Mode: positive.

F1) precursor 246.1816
strong (>30%): 246.181 [precursor]
medium (5-30%): 58.066 [C3H8N+ (loss of C8H16N2O3)] 84.081 [C5H10N+ (loss of C6H14N2O3)] 112.112 [C7H14N+ (loss of C4H10N2O3)] 146.165 [C7H20N3+ (loss of C4H4O3)] 229.154 [C11H21N2O3+ (loss of NH3)]
weak (<5%): 55.019 [C3H3O+ (loss of C8H21N3O2)] 55.055 [C4H7+ (loss of C7H17N3O3)] 58.063 58.933 70.066 [C4H8N+ (loss of C7H16N2O3)] 72.081 [C4H10N+ (loss of C7H14N2O3)] 75.884 75.923 77.937 95.087 [C7H11+ (loss of C4H13N3O3)] 100.039 [C4H6NO2+ (loss of C7H18N2O)] 107.875 129.139 [C7H17N2+ (loss of C4H7NO3)] 154.088 171.054 172.097 [C8H14NO3+ (loss of C3H10N2)] 189.123 [C8H17N2O3+ (loss of C3H7N)] 220.972 228.171 [C11H22N3O2+ (loss of H2O)]
Best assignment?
Tentatively N8-succinylspermidine, NCCCNCCCCNC(=O)CCC(=O)O or a related isomer (C11H23N3O3, [M+H]+). Likely class: Carboxylic acids and derivatives. RT = 809 s.
Ranked candidates for C11H23N3O3 [M+H]+: N8-succinylspermidine, NCCCNCCCCNC(=O)CCC(=O)O: 50%; something else: 50%

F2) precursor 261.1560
strong (>30%): 84.081 [C5H10N+ (loss of C5H11N3O4)] 261.156 [precursor]
medium (5-30%): 90.056 [C3H8NO2+ (loss of C7H13N3O2)] 129.102 [C6H13N2O+ (loss of C4H8N2O3)] 130.086 [C6H12NO2+ (loss of C4H9N3O2)] 147.113 [C6H15N2O2+ (loss of C4H6N2O2)] 172.108 [C7H14N3O2+ (loss of C3H7NO2)] 209.092 226.119 [C10H16N3O3+ (loss of H2O + NH3)] 243.145 [C10H19N4O3+ (loss of H2O)] 244.129 [C10H18N3O4+ (loss of NH3)]
weak (<5%): 67.055 87.056 114.066 173.093 [C7H13N2O3+ (loss of C3H8N2O)] 184.108 198.123 216.135 [C9H18N3O3+ (loss of CH3NO)]
Best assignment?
Tentatively Asparaginyl-Lysine, NCCCCC(NC(=O)C(N)CC(N)=O)C(=O)O or a related isomer (C10H20N4O4, [M+H]+). Likely class: Carboxylic acids and derivatives. RT = 787 s.
Ranked candidates for C10H20N4O4 [M+H]+: Asparaginyl-Lysine, NCCCCC(NC(=O)C(N)CC(N)=O)C(=O)O: 62%; something else: 38%

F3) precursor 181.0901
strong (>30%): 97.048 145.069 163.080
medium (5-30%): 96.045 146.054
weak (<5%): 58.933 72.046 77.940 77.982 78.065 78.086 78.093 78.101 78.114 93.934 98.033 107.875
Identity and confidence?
Losses from the precursor: H2O to 163.080, 2 H2O to 145.069. Formula: undetermined. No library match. RT = 746 s

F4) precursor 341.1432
strong (>30%): 341.143 [precursor]
medium (5-30%): 324.116 [C12H19N3NaO6+ (loss of NH3)]
weak (<5%): 95.048 138.053 226.079 296.122 [C11H19N3NaO5+ (loss of CH3NO)] 306.106 323.131 324.072
Best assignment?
C12H22N4NaO6+; most likely C12H22N4O6 as [M+Na]+. No structure assigned. Likely class: Carboxylic acids and derivatives. Another ion of the same compound would help confirm this. RT = 828 s

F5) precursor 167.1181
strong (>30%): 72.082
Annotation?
By mass alone: 72.082 C4H10N+. Candidate ion formulas, none certain: C9H15N2O+, score 0.53. If right, neutral C9H14N2O, [M+H]+. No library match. RT = 1048 s

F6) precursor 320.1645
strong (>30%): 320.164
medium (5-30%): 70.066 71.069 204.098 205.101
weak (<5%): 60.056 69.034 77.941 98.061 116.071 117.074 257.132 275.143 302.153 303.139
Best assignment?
C12H23N4O6+; most likely C12H22N4O6 as [M+H]+. No structure assigned. Likely class: Carboxylic acids and derivatives. What was isolated is the M+1 isotope of that ion. RT = 825 s

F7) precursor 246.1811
strong (>30%): 246.181 [precursor]
medium (5-30%): 58.066 [C3H8N+ (loss of C8H16N2O3)] 84.081 [C5H10N+ (loss of C6H14N2O3)] 112.112 [C7H14N+ (loss of C4H10N2O3)] 146.165 [C7H20N3+ (loss of C4H4O3)] 229.155 [C11H21N2O3+ (loss of NH3)]
weak (<5%): 55.055 [C4H7+ (loss of C7H17N3O3)] 58.935 69.886 69.892 70.066 [C4H8N+ (loss of C7H16N2O3)] 72.082 [C4H10N+ (loss of C7H14N2O3)] 72.900 75.955 75.960 75.968 75.972 75.992 77.941 82.876 93.878 95.057 100.040 [C4H6NO2+ (loss of C7H18N2O)] 101.024 [C4H5O3+ (loss of C7H19N3)] 104.890 129.139 [C7H17N2+ (loss of C4H7NO3)] 154.087 [C8H12NO2+ (loss of C3H12N2O)] 172.097 [C8H14NO3+ (loss of C3H10N2)] 189.122 228.173
Annotation?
Tentatively N8-succinylspermidine, NCCCNCCCCNC(=O)CCC(=O)O or a related isomer (C11H23N3O3, [M+H]+). Likely class: Carboxylic acids and derivatives. RT = 865 s.
Ranked candidates for C11H23N3O3 [M+H]+: N8-succinylspermidine, NCCCNCCCCNC(=O)CCC(=O)O: 44%; something else: 56%

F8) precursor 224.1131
strong (>30%): 74.061 [C3H8NO+ (loss of C5H10O5)] 224.113 [precursor]
medium (5-30%): 56.050 [C3H6N+ (loss of C5H12O6)] 188.092 [C8H14NO4+ (loss of 2 H2O)] 206.103 [C8H16NO5+ (loss of H2O)]
What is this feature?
Tentative composition C8H18NO6+. This spectrum alone may not be enough to confirm it. RT = 748 s

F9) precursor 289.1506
strong (>30%): 289.151 [precursor]
medium (5-30%): 70.066 [C4H8N+] 114.066 [C4H8N3O+ (loss of C7H13NO4)] 174.088 [C6H12N3O3+ (loss of C5H9NO2)] 229.129 [C9H17N4O3+ (loss of C2H4O2)]
weak (<5%): 60.056 72.081 116.071 [C5H10NO2+ (loss of C6H11N3O3)] 140.082 158.093 [C6H12N3O2+ (loss of C5H9NO3)] 166.098 [C8H12N3O+ (loss of C3H9NO4)] 175.119 [C6H15N4O2+ (loss of C5H6O3)] 226.118 [C10H16N3O3+ (loss of CH5NO2)] 241.130 [C10H17N4O3+ (loss of CH4O2)] 271.140 [C11H19N4O4+ (loss of H2O)]
Which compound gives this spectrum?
Tentative composition C11H21N4O5+. RT = 1040 s.
Ranked candidates for C11H20N4O5 [M+H]+: NC(CCCN=C1NC(=O)C(CC(O)CO)N1)C(=O)O: 45%; CC1(C(O)CO)NC(=NCCCC(N)C(=O)O)NC1=O: 4%; something else: 51%

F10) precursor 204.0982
strong (>30%): 204.098 [precursor]
medium (5-30%): 88.040 [C3H6NO2+ (loss of C4H8N2O2)] 186.089
weak (<5%): 57.046 [C2H5N2+ (loss of C5H9NO4)] 58.942 64.052 66.063 74.061 [C3H8NO+ (loss of C4H6N2O3)] 74.072 75.012 75.017 77.950 81.970 81.976 82.066 84.081 [C5H10N+ (loss of C2H4N2O4)] 90.056 [C3H8NO2+ (loss of C4H6N2O2)] 93.924 98.060 [C5H8NO+ (loss of C2H6N2O3)] 98.072 [C4H8N3+ (loss of C3H6O4)] 114.066 [C4H8N3O+ (loss of C3H6O3)] 126.055 [C6H8NO2+ (loss of CH6N2O2)] 132.019 144.066 [C6H10NO3+ (loss of CH4N2O)] 153.994 160.108 [C6H14N3O2+ (loss of CO2)] 162.075 [C6H12NO4+ (loss of CH2N2)]
Best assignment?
C7H14N3O4+; most likely C7H13N3O4 as [M+H]+. No structure assigned. Likely class: Carboxylic acids and derivatives. RT = 746 s.
Ranked candidates for C7H13N3O4 [M+H]+: CN(C(=N)N)C(CCC(=O)O)C(=O)O (in silico): 18%; something else: 82%

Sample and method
Organism: Homo sapiens
Acquired on: Thermo Q Exactive HF hybrid Orbitrap
Study design: Global polar stool metabolomics in children at high risk of peanut allergy, comparing those who developed peanut allergy with those who stayed tolerant. Stool was sampled in infancy and again in mid-childhood from the same children.
Material: feces
Clinical group: not peanut allergic (tolerant)
Sample: allergic infant: Tolerant 8 yrs; chromatography: HILIC; SeQuant ZIC-pHILIC (150 x 2.1 mm,5um)
Study: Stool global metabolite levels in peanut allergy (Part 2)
